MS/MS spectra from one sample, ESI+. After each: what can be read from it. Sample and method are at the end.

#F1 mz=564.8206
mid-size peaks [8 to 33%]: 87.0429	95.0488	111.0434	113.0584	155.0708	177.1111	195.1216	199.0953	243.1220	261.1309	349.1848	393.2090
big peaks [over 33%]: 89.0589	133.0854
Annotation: Low-mass fragments fit 133.0854 C6H13O3+, 111.0434 C6H7O2+, 95.0488 C6H7O+, 89.0589 C4H9O2+, 87.0429 C4H7O2+. tR 3.8 min.

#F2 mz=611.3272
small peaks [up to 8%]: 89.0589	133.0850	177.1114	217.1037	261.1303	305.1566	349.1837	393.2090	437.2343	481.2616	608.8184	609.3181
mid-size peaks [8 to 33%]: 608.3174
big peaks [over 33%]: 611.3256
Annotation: Low-mass fragments fit 89.0589 C4H9O2+. tR 3.8 min.

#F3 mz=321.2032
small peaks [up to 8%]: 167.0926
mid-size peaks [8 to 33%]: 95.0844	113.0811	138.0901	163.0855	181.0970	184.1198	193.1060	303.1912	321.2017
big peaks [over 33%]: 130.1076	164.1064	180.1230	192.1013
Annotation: Low-mass fragments fit 113.0811 C4H9N4+, 95.0844 C7H11+. Formula candidates: C15H25N6O2+ (87% of fragment height). tR 2.7 min.

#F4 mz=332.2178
small peaks [up to 8%]: 110.0697 [C5H8N3+]	174.1306
mid-size peaks [8 to 33%]: 128.1060 [C7H14NO+]
big peaks [over 33%]: 86.0956 [C5H12N+]	173.1274 [C8H17N2O2+ (loss of C7H13NO3)]
Annotation: Tentatively Ser-Ile-Leu, CCC(C)C(NC(=O)C(N)CO)C(=O)NC(CC(C)C)C(=O)O or a related isomer (C15H29N3O5, [M+H]+). Confidence 0.51. tR 2.9 min.
Ranked candidates for C15H29N3O5 [M+H]+: 0.16 Ser-Ile-Ile, CCC(C)C(NC(=O)C(NC(=O)C(N)CO)C(C)CC)C(=O)O | 0.10 Ser-Ile-Leu, CCC(C)C(NC(=O)C(N)CO)C(=O)NC(CC(C)C)C(=O)O | 0.04 Ser-Leu-Leu, CC(C)CC(NC(=O)C(CC(C)C)NC(=O)C(N)CO)C(=O)O | 0.04 Ser-Leu-Ile, CCC(C)C(NC(=O)C(CC(C)C)NC(=O)C(N)CO)C(=O)O | 0.66 something else

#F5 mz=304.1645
small peaks [up to 8%]: 84.0784	98.0580	117.0543 [C5H9O3+ (loss of C11H13N3)]	160.0768
mid-size peaks [8 to 33%]: 72.0805 [C4H10N+]	130.0643 [C9H8N+ (loss of C7H14N2O3)]	132.0797 [C9H10N+ (loss of C7H12N2O3)]	142.0641 [C10H8N+ (loss of C6H14N2O3)]	146.0600 [C9H8NO+ (loss of C7H14N2O2)]	170.0583 [C11H8NO+ (loss of C5H14N2O2)]	188.0693 [C11H10NO2+ (loss of C5H12N2O)]	192.1078
big peaks [over 33%]: 144.0803 [C10H10N+ (loss of C6H12N2O3)]	159.0906 [C10H11N2+ (loss of C6H11NO3)]
Annotation: [M+H]+ of C16H21N3O3; probably tryptophylvaline, CC(C)C(NC(=O)C(N)Cc1c[nH]c2ccccc12)C(=O)O or a near isomer. Confidence 0.71. tR 2.4 min.
Ranked candidates for C16H21N3O3 [M+H]+: 0.71 tryptophylvaline, CC(C)C(NC(=O)C(N)Cc1c[nH]c2ccccc12)C(=O)O | 0.29 something else

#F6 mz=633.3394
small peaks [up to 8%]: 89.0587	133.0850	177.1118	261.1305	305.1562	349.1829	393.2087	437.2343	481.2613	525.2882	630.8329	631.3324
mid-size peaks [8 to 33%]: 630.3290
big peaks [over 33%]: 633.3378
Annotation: Low-mass fragments fit 89.0587 C4H9O2+. tR 3.9 min.

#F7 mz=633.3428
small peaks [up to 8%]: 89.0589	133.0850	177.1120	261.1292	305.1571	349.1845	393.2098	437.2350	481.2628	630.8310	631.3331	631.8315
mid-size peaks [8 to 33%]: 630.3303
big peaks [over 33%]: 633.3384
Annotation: Low-mass fragments fit 133.0850 C6H13O3+, 89.0589 C4H9O2+. tR 3.8 min.

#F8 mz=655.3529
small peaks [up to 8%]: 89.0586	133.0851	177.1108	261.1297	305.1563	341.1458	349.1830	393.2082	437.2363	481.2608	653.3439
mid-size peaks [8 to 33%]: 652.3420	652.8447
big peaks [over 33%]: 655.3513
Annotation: Ion formula probably C30H55O15+. This scan alone may not settle the call. tR 3.9 min.

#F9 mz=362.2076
small peaks [up to 8%]: 70.0653 [C4H8N+]	72.0788	110.0714 [C5H8N3+]	136.0750 [C8H10NO+]	190.0471	220.1517	226.0802 [C9H12N3O4+ (loss of C10H16)]	229.1568 [C16H21O+ (loss of C3H7N3O3)]	277.1078
mid-size peaks [8 to 33%]: 121.0812	219.1473 [C13H19N2O+ (loss of C6H9NO3)]	263.1396
big peaks [over 33%]: 116.0701 [C5H10NO2+]	120.0796 [C8H10N+]
Annotation: Tentatively Phe-Val-Pro, CC(C)C(NC(=O)C(N)Cc1ccccc1)C(=O)N1CCCC1C(=O)O or a related isomer (C19H27N3O4, [M+H]+). Confidence 0.50. tR 2.8 min.
Ranked candidates for C19H27N3O4 [M+H]+: 0.09 Phe-Val-Pro, CC(C)C(NC(=O)C(N)Cc1ccccc1)C(=O)N1CCCC1C(=O)O | 0.07 Val-Phe-Pro, CC(C)C(N)C(=O)NC(Cc1ccccc1)C(=O)N1CCCC1C(=O)O | 0.84 something else

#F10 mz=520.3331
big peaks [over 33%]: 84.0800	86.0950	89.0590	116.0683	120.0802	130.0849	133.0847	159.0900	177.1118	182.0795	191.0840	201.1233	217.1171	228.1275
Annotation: Composition C22H50NO12+; not identified further. This scan alone may not settle the call. tR 3.2 min.

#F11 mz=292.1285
small peaks [up to 8%]: 159.0896	204.1000 [C12H14NO2+ (loss of C2H4N2O2)]	227.1198	273.1228
mid-size peaks [8 to 33%]: 84.0430 [C4H6NO+]	103.0532 [C8H7+ (loss of C6H11N3O4)]	136.0743 [C8H10NO+ (loss of C6H8N2O3)]	146.0596 [C9H8NO+ (loss of C5H10N2O3)]	166.0818 [C4H12N3O4+ (loss of C10H6)]	186.0901 [C12H12NO+ (loss of C2H6N2O3)]	189.0722
big peaks [over 33%]: 120.0798 [C8H10N+ (loss of C6H8N2O4)]	188.0686 [C11H10NO2+ (loss of C3H8N2O2)]
Annotation: Composition C14H18N3O4+; not identified further. This scan alone may not settle the call. Confidence 0.96. tR 1.3 min.
Ranked candidates for C14H17N3O4 [M+H]+: 0.30 NC(CO)C(=O)NC(Cc1c[nH]c2ccccc12)C(=O)O | 0.03 Trp-Ser, NC(Cc1c[nH]c2ccccc12)C(=O)NC(CO)C(=O)O | 0.67 something else

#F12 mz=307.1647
small peaks [up to 8%]: 122.0584 [C7H8NO+ (loss of C9H15NO3)]	124.0746 [C7H10NO+ (loss of C9H13NO3)]	137.0765	139.0938	165.0739	182.0800 [C9H12NO3+ (loss of C7H11NO)]
mid-size peaks [8 to 33%]: 152.0694 [C8H10NO2+ (loss of C8H13NO2)]
big peaks [over 33%]: 136.0747 [C8H10NO+ (loss of C8H13NO3)]	138.0905 [C8H12NO+ (loss of C8H11NO3)]	164.0698 [C9H10NO2+ (loss of C7H13NO2)]
Annotation: Composition C16H23N2O4+; not identified further. This scan alone may not settle the call. Confidence 0.97. tR 3.3 min.

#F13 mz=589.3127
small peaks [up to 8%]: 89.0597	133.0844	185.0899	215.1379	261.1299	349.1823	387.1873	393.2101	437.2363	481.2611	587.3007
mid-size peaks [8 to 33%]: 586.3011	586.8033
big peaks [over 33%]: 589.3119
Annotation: Low-mass fragments fit 89.0597 C4H9O2+. tR 3.7 min.

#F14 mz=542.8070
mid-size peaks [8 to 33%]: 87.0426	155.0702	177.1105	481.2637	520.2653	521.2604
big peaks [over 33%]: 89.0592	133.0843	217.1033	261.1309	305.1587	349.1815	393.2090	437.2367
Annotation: Low-mass fragments fit 89.0592 C4H9O2+. tR 3.7 min.

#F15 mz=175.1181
small peaks [up to 8%]: 68.0481 [C4H6N+ (loss of C2H9N3O2)]	71.0687	112.0835	114.0762	175.1185 [C6H15N4O2+ (precursor)]
mid-size peaks [8 to 33%]: 113.0700 [C5H9N2O+ (loss of CH6N2O)]	116.0686	130.0960 [C5H12N3O+ (loss of CH3NO)]
big peaks [over 33%]: 70.0643 [C4H8N+ (loss of C2H7N3O2)]
Annotation: [M+H]+ of C6H14N4O2, probably Arginine, NC(N)=NCCCC(N)C(=O)O. Confidence 0.83. tR 0.2 min.
Ranked candidates for C6H14N4O2 [M+H]+: 0.83 Arginine, NC(N)=NCCCC(N)C(=O)O | 0.17 something else

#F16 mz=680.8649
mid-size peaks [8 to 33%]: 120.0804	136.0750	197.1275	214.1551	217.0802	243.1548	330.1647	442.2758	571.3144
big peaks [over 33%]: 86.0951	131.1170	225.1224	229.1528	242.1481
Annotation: Low-mass fragments fit 136.0750 C8H10NO+, 131.1170 C6H15N2O+, 120.0804 C8H10N+, 86.0951 C5H12N+. tR 3.2 min.

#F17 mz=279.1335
small peaks [up to 8%]: 70.0638 [C4H8N+]	129.1041	137.0789	185.1076	200.0703 [C12H10NO2+ (loss of C2H9NO2)]
mid-size peaks [8 to 33%]: 91.0527	116.0685	120.0814
big peaks [over 33%]: 119.0479 [C8H7O+ (loss of C6H12N2O3)]	136.0750 [C8H10NO+ (loss of C6H9NO3)]
Annotation: Likely formula C14H18N2O4 ([M+H]+, ion C14H19N2O4+). This scan alone may not settle the call. Confidence 0.83. tR 0.7 min.

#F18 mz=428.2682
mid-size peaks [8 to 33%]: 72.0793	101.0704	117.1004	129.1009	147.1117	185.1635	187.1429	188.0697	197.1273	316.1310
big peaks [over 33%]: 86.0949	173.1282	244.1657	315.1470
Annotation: Low-mass fragments fit 147.1117 C6H15N2O2+, 101.0704 C4H9N2O+. tR 2.9 min.

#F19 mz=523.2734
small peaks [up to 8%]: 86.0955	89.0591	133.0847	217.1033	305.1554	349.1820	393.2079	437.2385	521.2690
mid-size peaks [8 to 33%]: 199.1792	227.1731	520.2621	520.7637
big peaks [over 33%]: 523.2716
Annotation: Low-mass fragments fit 89.0591 C4H9O2+, 86.0955 C5H12N+. tR 3.6 min.

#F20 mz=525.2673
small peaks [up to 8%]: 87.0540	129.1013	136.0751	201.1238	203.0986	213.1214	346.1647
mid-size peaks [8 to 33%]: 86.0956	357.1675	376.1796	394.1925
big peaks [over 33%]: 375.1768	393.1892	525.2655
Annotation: Low-mass fragments fit 136.0751 C8H10NO+, 87.0540 C3H7N2O+, 86.0956 C5H12N+. tR 2.8 min.

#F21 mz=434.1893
small peaks [up to 8%]: 159.0608	183.1126 [C9H15N2O2+]
mid-size peaks [8 to 33%]: 120.0803 [C8H10N+]	127.0858 [C6H11N2O+]	201.0686	257.1986	272.1436	306.1275 [C12H24N3O2S2+ (loss of C5H8N2O2)]	323.1549 [C12H27N4O2S2+ (loss of C5H5NO2)]	374.1684	392.1782	416.1805
big peaks [over 33%]: 169.0965 [C8H13N2O2+]	434.1886 [C17H32N5O4S2+ (precursor)]
Annotation: Likely formula C17H31N5O4S2 ([M+H]+, ion C17H32N5O4S2+). This scan alone may not settle the call. Confidence 0.81. tR 0.4 min.

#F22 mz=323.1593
mid-size peaks [8 to 33%]: 124.0748 [C7H10NO+ (loss of C9H13NO4)]	165.0743	182.0800 [C9H12NO3+ (loss of C7H11NO2)]
big peaks [over 33%]: 136.0749 [C8H10NO+ (loss of C8H13NO4)]	164.0698 [C9H10NO2+ (loss of C7H13NO3)]
Annotation: Ion formula probably C16H23N2O5+. Confidence 0.51. tR 3.1 min.

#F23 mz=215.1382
small peaks [up to 8%]: 84.0812 [C5H10N+ (loss of C5H9NO3)]	154.1229
big peaks [over 33%]: 70.0646 [C4H8N+ (loss of C6H11NO3)]	72.0802 [C4H10N+ (loss of C6H9NO3)]	116.0687
Annotation: [M+H]+ of C10H18N2O3; probably Valylproline, CC(C)C(N)C(=O)N1CCCC1C(=O)O or a near isomer. Class: Carboxylic acids and derivatives. Confidence 0.76. tR 0.4 min.
Ranked candidates for C10H18N2O3 [M+H]+: 0.76 Valylproline, CC(C)C(N)C(=O)N1CCCC1C(=O)O | 0.24 something else

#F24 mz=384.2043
big peaks [over 33%]: 89.0576	120.0784 [C6H11NNa+]	175.1193 [C9H16N2Na+]	365.1147	384.2044 [C23H27N3NaO+ (precursor)]
Annotation: [M+Na]+ of C23H27N3O; best candidate, uncertain: Prenoxdiazine, c1ccc(C(Cc2noc(CCN3CCCCC3)n2)c2ccccc2)cc1. This scan alone may not settle the call. Confidence 0.58. tR 3.6 min.
Ranked candidates for C23H27N3O [M+Na]+: 0.58 Prenoxdiazine, c1ccc(C(Cc2noc(CCN3CCCCC3)n2)c2ccccc2)cc1 | 0.42 something else

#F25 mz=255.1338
small peaks [up to 8%]: 94.0262	132.0807 [C9H10N+ (loss of C3H9NO4)]	133.0878	134.0948 [C9H12N+ (loss of C3H7NO4)]	150.0887	176.1036	195.1109 [C10H15N2O2+ (loss of C2H4O2)]
mid-size peaks [8 to 33%]: 84.0798 [C5H10N+ (loss of C7H9NO4)]	146.0951 [C10H12N+ (loss of C2H7NO4)]	149.1113	158.0932
big peaks [over 33%]: 120.0809 [C8H10N+ (loss of C4H9NO4)]	148.1118 [C10H14N+ (loss of C2H5NO4)]	175.1210 [C11H15N2+ (loss of CH4O4)]
Annotation: Likely formula C12H18N2O4 ([M+H]+, ion C12H19N2O4+). Confidence 0.89. tR 0.7 min.
Ranked candidates for C12H18N2O4 [M+H]+: 0.30 pyrraline, NC(CCCCn1c(C=O)ccc1CO)C(=O)O | 0.70 something else

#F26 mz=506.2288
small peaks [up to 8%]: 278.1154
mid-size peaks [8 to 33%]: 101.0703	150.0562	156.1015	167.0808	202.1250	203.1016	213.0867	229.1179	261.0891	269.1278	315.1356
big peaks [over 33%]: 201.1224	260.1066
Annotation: Low-mass fragments fit 167.0808 C8H11N2O2+, 156.1015 C8H14NO2+, 101.0703 C4H9N2O+. tR 2.6 min.

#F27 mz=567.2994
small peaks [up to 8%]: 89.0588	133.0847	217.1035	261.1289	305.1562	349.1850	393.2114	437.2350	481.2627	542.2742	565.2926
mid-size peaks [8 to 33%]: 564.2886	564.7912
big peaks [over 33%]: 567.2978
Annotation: Low-mass fragments fit 89.0588 C4H9O2+. tR 3.7 min.

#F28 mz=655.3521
small peaks [up to 8%]: 89.0586 [C4H9O2+]	133.0847 [C6H13O3+]	177.1113 [C8H17O4+]	261.1310 [C12H21O6+]	305.1570 [C14H25O7+]	349.1826 [C16H29O8+]	393.2096 [C18H33O9+]	437.2366 [C20H37O10+]	481.2628 [C22H41O11+ (loss of C8H14O4)]	525.2862 [C24H45O12+ (loss of C6H10O3)]	652.8450	653.3445
mid-size peaks [8 to 33%]: 652.3426
big peaks [over 33%]: 655.3516
Annotation: Ion formula probably C30H55O15+. This scan alone may not settle the call. Confidence 0.76. tR 3.9 min.

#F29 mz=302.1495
small peaks [up to 8%]: 116.0692 [C5H10NO2+ (loss of C11H10N2O)]	133.0835	285.1210 [C16H17N2O3+ (loss of NH3)]
mid-size peaks [8 to 33%]: 114.0543 [C5H8NO2+ (loss of C11H12N2O)]	130.0643 [C9H8N+ (loss of C7H12N2O3)]	142.0640 [C10H8N+ (loss of C6H12N2O3)]	144.0799 [C10H10N+ (loss of C6H10N2O3)]	160.0933	170.0599 [C11H8NO+ (loss of C5H12N2O2)]
big peaks [over 33%]: 132.0796 [C9H10N+ (loss of C7H10N2O3)]	159.0906 [C10H11N2+ (loss of C6H9NO3)]
Annotation: [M+H]+ of C16H19N3O3; probably trp-pro, NC(Cc1c[nH]c2ccccc12)C(=O)N1CCCC1C(=O)O or a near isomer. Confidence 0.85. tR 2.7 min.
Ranked candidates for C16H19N3O3 [M+H]+: 0.85 trp-pro, NC(Cc1c[nH]c2ccccc12)C(=O)N1CCCC1C(=O)O | 0.15 something else

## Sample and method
Species: Homo sapiens
Instrument: maXis
Preparation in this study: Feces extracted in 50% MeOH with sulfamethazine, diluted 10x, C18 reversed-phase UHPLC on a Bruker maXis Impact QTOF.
Extract: 50% methanol
Treatment: no buffer
Clinical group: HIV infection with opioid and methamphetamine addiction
Method: C18 RP-UHPLC, Bruker maXis Impact
Material: feces
Data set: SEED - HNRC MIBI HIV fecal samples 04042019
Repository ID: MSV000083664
